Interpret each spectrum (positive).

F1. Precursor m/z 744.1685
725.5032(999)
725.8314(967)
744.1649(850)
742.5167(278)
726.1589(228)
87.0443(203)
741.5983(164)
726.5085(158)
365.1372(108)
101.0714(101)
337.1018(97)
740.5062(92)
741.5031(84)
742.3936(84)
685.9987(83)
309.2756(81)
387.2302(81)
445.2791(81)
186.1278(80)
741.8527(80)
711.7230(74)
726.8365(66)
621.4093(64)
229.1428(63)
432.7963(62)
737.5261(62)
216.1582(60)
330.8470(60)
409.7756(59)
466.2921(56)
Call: Precursor loses H2O to 726.1589. By mass alone: 101.0714 C4H9N2O+, 87.0443 C4H7O2+. Retention 657 s.

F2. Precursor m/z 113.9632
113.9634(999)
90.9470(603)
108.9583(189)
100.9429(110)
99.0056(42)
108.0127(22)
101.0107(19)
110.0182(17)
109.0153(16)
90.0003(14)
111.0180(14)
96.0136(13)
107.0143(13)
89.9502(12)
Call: Reads as inorganic or metal-containing ion. Retention 667 s.

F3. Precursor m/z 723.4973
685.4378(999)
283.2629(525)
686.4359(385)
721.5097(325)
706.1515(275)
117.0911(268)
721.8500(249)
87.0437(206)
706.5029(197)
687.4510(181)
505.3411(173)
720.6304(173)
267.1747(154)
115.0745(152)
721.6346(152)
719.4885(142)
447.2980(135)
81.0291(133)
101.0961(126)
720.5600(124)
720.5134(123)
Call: By mass alone: 117.0911 C6H13O2+, 101.0961 C6H13O+, 87.0437 C4H7O2+. Retention 643 s.

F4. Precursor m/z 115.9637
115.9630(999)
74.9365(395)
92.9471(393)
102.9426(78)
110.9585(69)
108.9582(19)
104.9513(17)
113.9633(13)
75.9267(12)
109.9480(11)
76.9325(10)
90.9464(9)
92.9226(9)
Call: Reads as inorganic or metal-containing ion. Retention 665 s.

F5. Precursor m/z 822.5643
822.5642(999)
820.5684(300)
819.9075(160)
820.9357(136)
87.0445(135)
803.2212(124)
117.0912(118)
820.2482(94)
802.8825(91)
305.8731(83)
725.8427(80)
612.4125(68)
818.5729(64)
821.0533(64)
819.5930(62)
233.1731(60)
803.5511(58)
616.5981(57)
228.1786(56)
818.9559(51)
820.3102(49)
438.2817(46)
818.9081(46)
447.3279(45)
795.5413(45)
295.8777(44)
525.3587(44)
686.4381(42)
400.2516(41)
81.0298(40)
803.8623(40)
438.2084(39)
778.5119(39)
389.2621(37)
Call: By mass alone: 117.0912 C6H13O2+, 87.0445 C4H7O2+. Retention 653 s.

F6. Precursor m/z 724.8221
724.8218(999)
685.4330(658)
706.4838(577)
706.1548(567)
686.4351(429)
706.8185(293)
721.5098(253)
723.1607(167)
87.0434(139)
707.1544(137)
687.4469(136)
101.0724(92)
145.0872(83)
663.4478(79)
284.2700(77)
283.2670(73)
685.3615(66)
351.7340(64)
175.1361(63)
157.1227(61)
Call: By mass alone: 157.1227 C9H17O2+, 87.0434 C4H7O2+. Retention 640 s.

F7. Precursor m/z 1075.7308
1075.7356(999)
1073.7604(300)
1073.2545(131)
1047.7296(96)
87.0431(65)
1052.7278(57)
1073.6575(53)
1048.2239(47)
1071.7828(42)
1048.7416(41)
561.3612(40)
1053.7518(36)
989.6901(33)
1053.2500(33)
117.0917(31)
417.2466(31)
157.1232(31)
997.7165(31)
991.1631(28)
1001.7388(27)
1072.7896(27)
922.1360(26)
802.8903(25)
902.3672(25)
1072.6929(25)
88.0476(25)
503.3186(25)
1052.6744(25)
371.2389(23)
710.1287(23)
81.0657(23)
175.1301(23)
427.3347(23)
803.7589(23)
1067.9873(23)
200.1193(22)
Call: By mass alone: 117.0917 C6H13O2+, 87.0431 C4H7O2+. Retention 644 s.

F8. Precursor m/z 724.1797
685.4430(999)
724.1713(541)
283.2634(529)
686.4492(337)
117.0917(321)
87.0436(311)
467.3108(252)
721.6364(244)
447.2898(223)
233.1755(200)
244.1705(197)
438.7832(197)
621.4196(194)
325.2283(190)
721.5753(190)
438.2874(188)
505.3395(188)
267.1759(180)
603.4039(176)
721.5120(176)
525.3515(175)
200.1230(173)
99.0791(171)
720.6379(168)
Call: By mass alone: 117.0917 C6H13O2+, 87.0436 C4H7O2+. Retention 647 s.

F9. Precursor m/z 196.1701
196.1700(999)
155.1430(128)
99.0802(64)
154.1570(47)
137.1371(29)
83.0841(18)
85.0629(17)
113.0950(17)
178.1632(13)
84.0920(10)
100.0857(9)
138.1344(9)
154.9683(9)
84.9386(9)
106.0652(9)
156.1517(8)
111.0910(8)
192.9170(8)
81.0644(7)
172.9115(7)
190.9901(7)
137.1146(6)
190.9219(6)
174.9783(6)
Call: The ion is C12H22NO+. This scan alone may not settle the call. Retention 663 s.
Annotated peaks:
  99.0802 C6H11O+
  106.0652 C7H8N+
  113.0950 C7H13O+
  155.1430 C10H19O+
  196.1700 precursor

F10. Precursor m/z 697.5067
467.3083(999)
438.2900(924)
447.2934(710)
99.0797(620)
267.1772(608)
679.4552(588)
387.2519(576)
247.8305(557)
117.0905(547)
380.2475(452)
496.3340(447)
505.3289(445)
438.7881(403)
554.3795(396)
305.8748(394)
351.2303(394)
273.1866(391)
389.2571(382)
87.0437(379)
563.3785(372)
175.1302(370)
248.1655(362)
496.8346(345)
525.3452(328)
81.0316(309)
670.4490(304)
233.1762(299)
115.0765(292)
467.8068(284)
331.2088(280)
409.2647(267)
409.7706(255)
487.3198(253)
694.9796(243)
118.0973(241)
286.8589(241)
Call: By mass alone: 118.0973 C4H12N3O+, 87.0437 C4H7O2+. Retention 638 s.

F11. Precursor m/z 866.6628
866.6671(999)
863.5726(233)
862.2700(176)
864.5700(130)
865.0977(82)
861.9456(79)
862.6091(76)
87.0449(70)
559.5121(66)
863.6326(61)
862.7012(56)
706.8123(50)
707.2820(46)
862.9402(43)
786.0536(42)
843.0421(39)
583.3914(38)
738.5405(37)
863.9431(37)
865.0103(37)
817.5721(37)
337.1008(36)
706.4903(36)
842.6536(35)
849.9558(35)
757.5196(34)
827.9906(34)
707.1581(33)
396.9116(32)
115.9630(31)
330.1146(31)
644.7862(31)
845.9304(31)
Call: Best ion formula, uncertain: C48H93NNaO10+. Another ion of the same compound would help confirm this. Retention 636 s.

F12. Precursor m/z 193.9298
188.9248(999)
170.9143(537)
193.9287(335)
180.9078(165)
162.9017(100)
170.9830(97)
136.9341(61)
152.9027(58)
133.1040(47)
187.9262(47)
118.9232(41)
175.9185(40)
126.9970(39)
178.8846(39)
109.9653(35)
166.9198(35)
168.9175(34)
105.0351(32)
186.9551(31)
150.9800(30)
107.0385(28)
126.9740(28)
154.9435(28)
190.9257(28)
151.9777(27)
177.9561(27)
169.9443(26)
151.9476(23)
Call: Reads as inorganic or metal-containing ion. Retention 671 s.

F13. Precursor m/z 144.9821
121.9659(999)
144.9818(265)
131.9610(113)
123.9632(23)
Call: Reads as inorganic or metal-containing ion. Retention 661 s.

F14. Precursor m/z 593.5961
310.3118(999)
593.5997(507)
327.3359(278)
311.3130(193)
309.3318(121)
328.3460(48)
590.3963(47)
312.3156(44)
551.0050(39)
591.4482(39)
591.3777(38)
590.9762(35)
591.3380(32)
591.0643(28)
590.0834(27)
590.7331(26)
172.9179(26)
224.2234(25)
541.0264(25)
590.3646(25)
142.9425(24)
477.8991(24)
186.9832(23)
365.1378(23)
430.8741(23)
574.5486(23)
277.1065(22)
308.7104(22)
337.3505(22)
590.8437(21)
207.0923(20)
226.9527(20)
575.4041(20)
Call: Tentatively CCCCCCCCCCCCCCCCCC(=O)NCCNC(=O)CCCCCCCCCCCCCCCCC or a related isomer (C38H76N2O2, [M+H]+). This scan alone may not settle the call. Retention 656 s.
Structure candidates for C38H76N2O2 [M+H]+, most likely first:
  CCCCCCCCCCCCCCCCCC(=O)NCCNC(=O)CCCCCCCCCCCCCCCCC (62%)
  CC(C)CCCCCCCCCCCCCCC(=O)NCCNC(=O)CCCCCCCCCCCCCCC(C)C (4%)
  something else (34%)
Annotated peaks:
  310.3118 C20H40NO+
  327.3359 C20H43N2O+
  593.5997 precursor

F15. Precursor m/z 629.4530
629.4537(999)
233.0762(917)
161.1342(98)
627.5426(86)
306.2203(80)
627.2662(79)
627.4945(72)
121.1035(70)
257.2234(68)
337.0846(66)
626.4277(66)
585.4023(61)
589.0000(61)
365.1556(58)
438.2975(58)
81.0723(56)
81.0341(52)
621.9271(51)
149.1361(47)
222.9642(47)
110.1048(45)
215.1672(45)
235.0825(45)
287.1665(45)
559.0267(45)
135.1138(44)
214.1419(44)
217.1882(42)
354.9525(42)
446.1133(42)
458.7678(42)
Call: Best ion formula, uncertain: C37H61N2O6+. This scan alone may not settle the call. Retention 647 s.
Annotated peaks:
  81.0341 C5H5O+
  233.0762 C8H13N2O6+
  257.2234 C14H29N2O2+
  306.2203 C22H28N+
  629.4537 precursor

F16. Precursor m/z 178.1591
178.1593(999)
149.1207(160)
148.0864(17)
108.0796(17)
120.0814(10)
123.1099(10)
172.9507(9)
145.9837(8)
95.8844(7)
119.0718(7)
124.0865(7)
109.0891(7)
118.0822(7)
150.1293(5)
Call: Best ion formula, uncertain: C12H20N+. Retention 663 s.

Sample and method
Organism: Homo sapiens
Mass spectrometer: maXis
Sample metadata: material: feces
Data set: Danone fermentation study
